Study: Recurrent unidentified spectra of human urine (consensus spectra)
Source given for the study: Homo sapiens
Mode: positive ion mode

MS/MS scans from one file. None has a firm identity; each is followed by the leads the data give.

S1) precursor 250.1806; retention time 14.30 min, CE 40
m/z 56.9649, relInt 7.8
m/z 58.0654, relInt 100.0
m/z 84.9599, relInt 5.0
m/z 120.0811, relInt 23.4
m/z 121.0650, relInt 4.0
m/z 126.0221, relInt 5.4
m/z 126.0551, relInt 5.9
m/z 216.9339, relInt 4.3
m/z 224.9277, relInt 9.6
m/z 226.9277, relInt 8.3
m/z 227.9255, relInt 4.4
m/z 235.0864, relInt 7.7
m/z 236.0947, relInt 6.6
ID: C15H24NO2+; most likely C15H23NO2 as [M+H]+. No structure assigned.
Fragment ions: 58.0654 = C3H8N+ | 120.0811 = C8H10N+ | 121.0650 = C8H9O+ | 126.0551 = C6H8NO2+

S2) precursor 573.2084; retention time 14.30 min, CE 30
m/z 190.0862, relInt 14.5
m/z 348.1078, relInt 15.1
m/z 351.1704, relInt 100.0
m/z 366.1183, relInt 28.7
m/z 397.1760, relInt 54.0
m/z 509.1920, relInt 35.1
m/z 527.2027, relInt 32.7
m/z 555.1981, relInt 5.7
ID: [M+H]+ of C28H32N2O11; a weak lead is O=C(CN1C(=O)C(NC(CCc2ccccc2)C(=O)O)CCc2ccccc21)OC1OC(C(=O)O)C(O)C(O)C1O or something close to it. Likely class: Carboxylic acids and derivatives.
Ranked candidates for C28H32N2O11 [M+H]+: 0.60 O=C(CN1C(=O)C(NC(CCc2ccccc2)C(=O)O)CCc2ccccc21)OC1OC(C(=O)O)C(O)C(O)C1O | 0.04 O=C(O)CN1C(=O)C(NC(CCc2ccccc2)C(=O)OC2OC(C(=O)O)C(O)C(O)C2O)CCc2ccccc21 (in silico) | 0.36 something else
Fragment ions: 190.0862 = C11H12NO2+ | 348.1078 = C17H18NO7+ | 351.1704 = C21H23N2O3+ | 366.1183 = C17H20NO8+ | 397.1760 = C22H25N2O5+ | 509.1920 = C27H29N2O8+ (CH2O2 + H2O lost) | 527.2027 = C27H31N2O9+ (CH2O2 lost) | 555.1981 = C28H31N2O10+ (H2O lost)

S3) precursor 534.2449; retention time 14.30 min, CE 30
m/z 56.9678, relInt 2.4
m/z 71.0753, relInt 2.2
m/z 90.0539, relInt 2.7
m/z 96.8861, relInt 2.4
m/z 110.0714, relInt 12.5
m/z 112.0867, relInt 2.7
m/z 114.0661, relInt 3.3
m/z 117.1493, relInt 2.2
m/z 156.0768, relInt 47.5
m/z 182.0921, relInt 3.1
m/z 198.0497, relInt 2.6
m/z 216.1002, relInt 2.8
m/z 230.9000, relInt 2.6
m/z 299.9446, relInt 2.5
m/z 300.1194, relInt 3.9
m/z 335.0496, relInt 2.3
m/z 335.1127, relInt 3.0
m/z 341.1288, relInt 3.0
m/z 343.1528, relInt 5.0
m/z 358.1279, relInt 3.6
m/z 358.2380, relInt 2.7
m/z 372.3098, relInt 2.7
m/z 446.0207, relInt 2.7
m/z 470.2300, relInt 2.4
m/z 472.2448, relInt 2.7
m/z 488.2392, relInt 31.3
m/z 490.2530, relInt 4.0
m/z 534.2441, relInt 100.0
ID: Neutral losses: CH2O2 to 488.2392. Low-mass fragments fit 156.0768 C6H10N3O2+, 114.0661 C4H8N3O+, 112.0867 C5H10N3+, 110.0714 C5H8N3+. Commonly read as 110.0714 (histidine immonium), though other structures fit.

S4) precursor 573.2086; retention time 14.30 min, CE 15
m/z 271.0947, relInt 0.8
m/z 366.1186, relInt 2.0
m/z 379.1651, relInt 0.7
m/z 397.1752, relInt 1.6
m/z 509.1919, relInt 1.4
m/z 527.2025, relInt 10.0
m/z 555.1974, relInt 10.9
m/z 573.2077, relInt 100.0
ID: [M+H]+ of C28H32N2O11; a weak lead is O=C(CN1C(=O)C(NC(CCc2ccccc2)C(=O)O)CCc2ccccc21)OC1OC(C(=O)O)C(O)C(O)C1O or something close to it. Likely class: Carboxylic acids and derivatives. A better scan would help confirm this.
Ranked candidates for C28H32N2O11 [M+H]+: 0.32 O=C(CN1C(=O)C(NC(CCc2ccccc2)C(=O)O)CCc2ccccc21)OC1OC(C(=O)O)C(O)C(O)C1O | 0.03 O=C(O)CN1C(=O)C(NC(CCc2ccccc2)C(=O)OC2OC(C(=O)O)C(O)C(O)C2O)CCc2ccccc21 (in silico) | 0.65 something else
Fragment ions: 366.1186 = C17H20NO8+ | 379.1651 = C22H23N2O4+ | 509.1919 = C27H29N2O8+ (CH2O2 + H2O lost) | 527.2025 = C27H31N2O9+ (CH2O2 lost) | 555.1974 = C28H31N2O10+ (H2O lost) | 573.2077 = C28H33N2O11+ (precursor)

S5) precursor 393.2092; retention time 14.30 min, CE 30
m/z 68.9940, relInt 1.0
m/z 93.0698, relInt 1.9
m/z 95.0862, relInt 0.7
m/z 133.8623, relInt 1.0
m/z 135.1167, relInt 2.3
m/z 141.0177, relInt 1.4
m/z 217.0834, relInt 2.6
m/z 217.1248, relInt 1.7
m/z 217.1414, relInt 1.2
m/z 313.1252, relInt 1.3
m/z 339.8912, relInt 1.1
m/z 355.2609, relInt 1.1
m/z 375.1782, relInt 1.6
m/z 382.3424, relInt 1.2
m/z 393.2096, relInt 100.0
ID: Ion formula probably C16H34NaO9+. This ion alone may not settle the call.

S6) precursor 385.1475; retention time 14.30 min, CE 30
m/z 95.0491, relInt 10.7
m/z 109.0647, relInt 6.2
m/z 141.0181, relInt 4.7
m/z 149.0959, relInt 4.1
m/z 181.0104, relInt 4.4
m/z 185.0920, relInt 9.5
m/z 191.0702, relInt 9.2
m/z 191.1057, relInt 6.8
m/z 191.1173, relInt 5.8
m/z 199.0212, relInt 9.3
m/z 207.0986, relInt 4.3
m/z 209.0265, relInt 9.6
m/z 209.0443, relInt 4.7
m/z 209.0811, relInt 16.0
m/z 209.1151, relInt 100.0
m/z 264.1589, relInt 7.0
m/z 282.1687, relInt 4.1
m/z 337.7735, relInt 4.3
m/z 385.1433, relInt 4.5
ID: C16H26NaO9+; most likely C16H26O9 as [M+Na]+. No structure assigned.
Fragment ions: 95.0491 = C6H7O+ | 109.0647 = C7H9O+ | 141.0181 = C6H5O4+ | 149.0959 = C10H13O+ | 181.0104 = C6H6NaO5+ | 191.0702 = C11H11O3+ | 199.0212 = C6H8NaO6+ | 207.0986 = C10H16NaO3+ | 209.0265 = C4H10NaO8+ | 209.0443 = C10H9O5+ | 209.0811 = C11H13O4+ | 209.1151 = C10H18NaO3+ | 385.1433 = C16H26NaO9+ (precursor)

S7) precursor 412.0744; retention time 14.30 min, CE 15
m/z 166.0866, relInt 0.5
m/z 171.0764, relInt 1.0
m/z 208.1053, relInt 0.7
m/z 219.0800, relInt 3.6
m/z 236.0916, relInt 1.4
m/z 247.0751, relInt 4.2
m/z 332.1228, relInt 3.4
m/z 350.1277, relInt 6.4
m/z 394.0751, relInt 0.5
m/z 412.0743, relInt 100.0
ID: Low-mass fragments fit 171.0764 C7H11N2O3+, 166.0866 C9H12NO2+.

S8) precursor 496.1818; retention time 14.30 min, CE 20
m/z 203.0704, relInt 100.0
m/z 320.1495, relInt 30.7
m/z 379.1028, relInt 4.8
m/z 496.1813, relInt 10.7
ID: Ion formula probably C23H30NO11+. A better scan would help confirm this.
Fragment ions: 203.0704 = C12H11O3+ | 320.1495 = C17H22NO5+ | 379.1028 = C18H19O9+ | 496.1813 = C23H30NO11+ (precursor)

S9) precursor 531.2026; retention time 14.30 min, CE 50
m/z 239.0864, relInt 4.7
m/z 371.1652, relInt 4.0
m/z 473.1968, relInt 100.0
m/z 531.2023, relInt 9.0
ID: No annotation.

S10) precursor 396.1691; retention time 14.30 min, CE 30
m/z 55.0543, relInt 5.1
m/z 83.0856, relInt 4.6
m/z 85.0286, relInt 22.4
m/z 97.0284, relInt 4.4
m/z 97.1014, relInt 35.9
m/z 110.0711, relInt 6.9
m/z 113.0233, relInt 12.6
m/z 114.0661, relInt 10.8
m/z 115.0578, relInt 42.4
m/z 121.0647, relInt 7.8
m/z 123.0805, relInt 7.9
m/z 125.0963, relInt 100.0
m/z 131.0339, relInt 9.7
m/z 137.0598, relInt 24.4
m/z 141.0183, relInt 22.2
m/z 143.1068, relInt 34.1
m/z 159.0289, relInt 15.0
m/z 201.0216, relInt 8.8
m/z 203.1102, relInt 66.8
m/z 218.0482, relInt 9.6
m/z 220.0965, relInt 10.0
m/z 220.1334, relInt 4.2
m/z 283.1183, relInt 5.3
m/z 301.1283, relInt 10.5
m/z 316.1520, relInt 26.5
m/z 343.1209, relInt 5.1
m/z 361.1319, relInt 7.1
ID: Ion formula probably C16H30NO8S+.
Fragment ions: 55.0543 = C4H7+ | 83.0856 = C6H11+ | 85.0286 = C4H5O2+ | 97.0284 = C5H5O2+ | 97.1014 = C7H13+ | 113.0233 = C5H5O3+ | 115.0578 = C6H11S+ | 121.0647 = C8H9O+ | 123.0805 = C8H11O+ | 125.0963 = C8H13O+ | 131.0339 = C5H7O4+ | 137.0598 = C8H9O2+ | 141.0183 = C6H5O4+ | 143.1068 = C8H15O2+ | 159.0289 = C6H7O5+ | 201.0216 = C8H9O4S+ | 203.1102 = C10H19O2S+ | 218.0482 = C8H12NO4S+ | 220.1334 = C13H18NO2+ | 283.1183 = C14H19O6+ | 301.1283 = C14H21O7+ (C2H9NOS lost) | 316.1520 = C15H24O7+• | 343.1209 = C16H23O6S+ (2 H2O + NH3 lost) | 361.1319 = C16H25O7S+ (H2O + NH3 lost)

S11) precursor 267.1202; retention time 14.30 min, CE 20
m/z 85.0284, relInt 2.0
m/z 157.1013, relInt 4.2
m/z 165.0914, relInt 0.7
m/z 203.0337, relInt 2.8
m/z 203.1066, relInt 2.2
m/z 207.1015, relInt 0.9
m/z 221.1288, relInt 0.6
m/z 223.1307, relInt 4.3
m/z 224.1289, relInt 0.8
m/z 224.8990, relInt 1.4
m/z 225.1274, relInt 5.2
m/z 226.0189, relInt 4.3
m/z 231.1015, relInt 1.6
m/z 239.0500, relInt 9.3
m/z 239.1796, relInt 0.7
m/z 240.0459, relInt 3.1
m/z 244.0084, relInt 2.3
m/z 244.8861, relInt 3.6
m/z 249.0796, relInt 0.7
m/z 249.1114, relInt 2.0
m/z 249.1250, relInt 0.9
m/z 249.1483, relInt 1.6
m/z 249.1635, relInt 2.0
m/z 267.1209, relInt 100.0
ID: Neutral losses: CO2 to 223.1307. Low-mass fragments fit 157.1013 C12H13+, 85.0284 C4H5O2+.

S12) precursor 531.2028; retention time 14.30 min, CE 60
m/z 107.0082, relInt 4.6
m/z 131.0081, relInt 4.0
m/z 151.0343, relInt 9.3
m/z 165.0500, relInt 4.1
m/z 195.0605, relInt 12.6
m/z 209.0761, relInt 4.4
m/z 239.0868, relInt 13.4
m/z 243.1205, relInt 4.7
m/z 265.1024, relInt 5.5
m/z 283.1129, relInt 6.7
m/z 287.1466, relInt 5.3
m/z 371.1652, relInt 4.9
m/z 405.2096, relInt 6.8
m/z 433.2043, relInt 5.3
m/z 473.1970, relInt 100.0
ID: Formula candidates: C21H40O11PS+, score 0.66. The first would be C21H39O11PS as [M+H]+. Assuming C21H40O11PS+: peaks explained: 473.1970 C19H38O9PS+, 371.1652 C15H32O6PS+, 287.1466 C18H23OS+, 243.1205 C16H19S+.

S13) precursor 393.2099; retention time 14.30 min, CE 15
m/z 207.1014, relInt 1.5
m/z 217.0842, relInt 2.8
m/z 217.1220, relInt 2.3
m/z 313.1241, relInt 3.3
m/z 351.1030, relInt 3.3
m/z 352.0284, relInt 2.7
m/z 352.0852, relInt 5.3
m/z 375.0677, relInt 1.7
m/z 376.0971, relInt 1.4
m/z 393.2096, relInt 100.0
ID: Ion formula probably C16H34NaO9+. This ion alone may not settle the call.

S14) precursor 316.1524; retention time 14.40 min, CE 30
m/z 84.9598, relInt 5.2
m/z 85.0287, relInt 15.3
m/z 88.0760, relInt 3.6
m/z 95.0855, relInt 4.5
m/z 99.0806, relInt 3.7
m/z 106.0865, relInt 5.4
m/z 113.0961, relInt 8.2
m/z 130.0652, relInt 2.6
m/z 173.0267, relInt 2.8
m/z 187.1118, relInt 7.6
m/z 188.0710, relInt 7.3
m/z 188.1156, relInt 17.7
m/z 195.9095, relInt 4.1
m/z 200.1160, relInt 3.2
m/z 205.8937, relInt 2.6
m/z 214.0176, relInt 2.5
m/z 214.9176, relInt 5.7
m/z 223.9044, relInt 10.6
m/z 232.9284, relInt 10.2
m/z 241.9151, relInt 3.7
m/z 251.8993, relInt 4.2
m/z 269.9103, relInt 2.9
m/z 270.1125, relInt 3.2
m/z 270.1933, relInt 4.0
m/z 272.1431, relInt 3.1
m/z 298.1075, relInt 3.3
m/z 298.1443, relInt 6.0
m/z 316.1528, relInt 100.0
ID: Composition C16H23NNaO4+; not identified further. This ion alone may not settle the call.

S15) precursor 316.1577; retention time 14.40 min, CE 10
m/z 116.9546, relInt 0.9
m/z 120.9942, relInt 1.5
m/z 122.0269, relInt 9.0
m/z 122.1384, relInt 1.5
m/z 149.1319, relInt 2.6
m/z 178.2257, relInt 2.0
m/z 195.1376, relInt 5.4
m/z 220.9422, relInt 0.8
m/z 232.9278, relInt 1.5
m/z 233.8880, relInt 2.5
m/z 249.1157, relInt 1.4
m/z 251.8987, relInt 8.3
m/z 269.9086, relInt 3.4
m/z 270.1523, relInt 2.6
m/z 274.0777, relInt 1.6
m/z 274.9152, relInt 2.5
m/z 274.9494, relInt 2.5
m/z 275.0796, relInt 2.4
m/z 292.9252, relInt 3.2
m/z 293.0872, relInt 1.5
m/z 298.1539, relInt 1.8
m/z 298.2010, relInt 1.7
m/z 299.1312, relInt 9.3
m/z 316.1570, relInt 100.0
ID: Neutral losses: NH3 to 299.1312, CH2O2 to 270.1523.
